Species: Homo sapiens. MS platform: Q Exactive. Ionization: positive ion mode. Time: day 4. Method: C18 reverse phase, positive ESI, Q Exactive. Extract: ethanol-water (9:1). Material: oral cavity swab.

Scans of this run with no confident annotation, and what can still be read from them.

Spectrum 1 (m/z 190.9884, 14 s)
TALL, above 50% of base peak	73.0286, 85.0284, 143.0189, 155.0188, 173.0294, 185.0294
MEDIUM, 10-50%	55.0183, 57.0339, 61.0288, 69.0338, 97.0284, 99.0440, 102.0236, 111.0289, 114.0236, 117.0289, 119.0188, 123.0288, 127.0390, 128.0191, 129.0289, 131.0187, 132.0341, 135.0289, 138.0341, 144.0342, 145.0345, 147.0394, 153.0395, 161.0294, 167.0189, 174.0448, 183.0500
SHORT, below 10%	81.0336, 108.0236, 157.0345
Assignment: Tentative composition C5H5Cl2N4+. Possibly formed in the source. Much of the strong signal is not assigned to this ion.

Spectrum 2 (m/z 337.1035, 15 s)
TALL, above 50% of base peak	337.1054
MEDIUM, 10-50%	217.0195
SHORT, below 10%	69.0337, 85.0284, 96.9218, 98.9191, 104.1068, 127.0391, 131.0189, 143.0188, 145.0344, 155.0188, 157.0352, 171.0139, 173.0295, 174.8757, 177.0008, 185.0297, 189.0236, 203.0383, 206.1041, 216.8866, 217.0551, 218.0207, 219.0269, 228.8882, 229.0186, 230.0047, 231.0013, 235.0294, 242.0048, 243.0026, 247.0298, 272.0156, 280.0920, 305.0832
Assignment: Tentative composition C18H18NaO5+. This ion alone may not settle the call.

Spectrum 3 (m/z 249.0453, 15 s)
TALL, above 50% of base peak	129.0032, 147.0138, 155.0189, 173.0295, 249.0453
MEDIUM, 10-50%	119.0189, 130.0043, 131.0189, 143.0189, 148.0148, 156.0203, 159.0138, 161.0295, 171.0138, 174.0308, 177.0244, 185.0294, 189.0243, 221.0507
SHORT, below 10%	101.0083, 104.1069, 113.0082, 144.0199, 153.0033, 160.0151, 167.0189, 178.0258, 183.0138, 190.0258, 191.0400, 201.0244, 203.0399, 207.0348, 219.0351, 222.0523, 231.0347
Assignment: Precursor loses CO to 221.0507, C2H4O2 to 189.0243, CH2O2 + H2O to 185.0294. Candidate ion formulas, none certain: C6H9N4O7+ (score 0.17, explains 87%).

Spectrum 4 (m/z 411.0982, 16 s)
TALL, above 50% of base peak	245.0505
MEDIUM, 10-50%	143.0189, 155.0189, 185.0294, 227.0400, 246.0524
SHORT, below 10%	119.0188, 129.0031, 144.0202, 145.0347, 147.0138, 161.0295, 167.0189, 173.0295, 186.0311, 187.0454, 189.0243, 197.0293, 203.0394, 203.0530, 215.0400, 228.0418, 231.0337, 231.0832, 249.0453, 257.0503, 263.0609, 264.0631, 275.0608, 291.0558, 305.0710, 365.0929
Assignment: Candidate ion formulas, none certain: C12H19N4O12+ (score 0.15, explains 100%).

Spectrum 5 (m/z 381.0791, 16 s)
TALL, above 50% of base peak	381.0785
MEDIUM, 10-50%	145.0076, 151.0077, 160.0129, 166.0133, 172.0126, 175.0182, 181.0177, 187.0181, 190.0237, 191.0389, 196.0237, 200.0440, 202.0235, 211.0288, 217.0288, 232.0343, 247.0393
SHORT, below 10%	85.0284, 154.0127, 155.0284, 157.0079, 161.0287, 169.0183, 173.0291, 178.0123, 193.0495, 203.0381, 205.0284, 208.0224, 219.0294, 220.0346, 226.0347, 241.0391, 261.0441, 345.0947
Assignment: Tentative composition C15H18NaO10+. This scan alone may not settle the call.

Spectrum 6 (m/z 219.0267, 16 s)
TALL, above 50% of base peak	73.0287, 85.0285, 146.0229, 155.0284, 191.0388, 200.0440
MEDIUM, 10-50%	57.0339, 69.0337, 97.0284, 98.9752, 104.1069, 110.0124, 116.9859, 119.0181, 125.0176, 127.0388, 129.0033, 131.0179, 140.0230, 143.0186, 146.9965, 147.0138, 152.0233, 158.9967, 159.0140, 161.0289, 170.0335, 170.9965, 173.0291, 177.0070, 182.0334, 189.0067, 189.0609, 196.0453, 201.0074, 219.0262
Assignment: Tentative composition C6H12KO6+. This scan alone may not settle the call. Much of the strong signal is not assigned to this ion.

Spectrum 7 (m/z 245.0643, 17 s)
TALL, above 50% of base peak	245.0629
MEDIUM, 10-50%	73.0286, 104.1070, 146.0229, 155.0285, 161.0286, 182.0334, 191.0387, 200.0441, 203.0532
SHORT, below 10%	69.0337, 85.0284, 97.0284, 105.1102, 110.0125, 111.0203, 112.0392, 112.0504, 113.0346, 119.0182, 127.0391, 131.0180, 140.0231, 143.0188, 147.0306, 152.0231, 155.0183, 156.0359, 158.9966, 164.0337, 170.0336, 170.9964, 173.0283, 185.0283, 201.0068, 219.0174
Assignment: Precursor loses C2H2O to 203.0532, CH3NO to 200.0441, C2H5NO2 to 170.0336. By mass alone: 112.0392 C5H6NO2+, 85.0284 C4H5O2+, 73.0286 C3H5O2+.

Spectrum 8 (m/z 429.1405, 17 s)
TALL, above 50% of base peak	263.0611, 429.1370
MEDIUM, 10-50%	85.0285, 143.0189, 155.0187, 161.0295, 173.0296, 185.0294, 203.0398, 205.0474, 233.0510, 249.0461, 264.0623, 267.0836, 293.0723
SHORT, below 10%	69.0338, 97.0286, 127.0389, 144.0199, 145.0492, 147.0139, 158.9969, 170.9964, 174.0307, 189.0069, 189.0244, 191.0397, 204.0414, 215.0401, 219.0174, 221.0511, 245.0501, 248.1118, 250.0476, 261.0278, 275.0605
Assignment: By mass alone: 85.0285 C4H5O2+. Candidate ion formulas, none certain: C20H21N4O7+ (score 0.12, explains 96%).
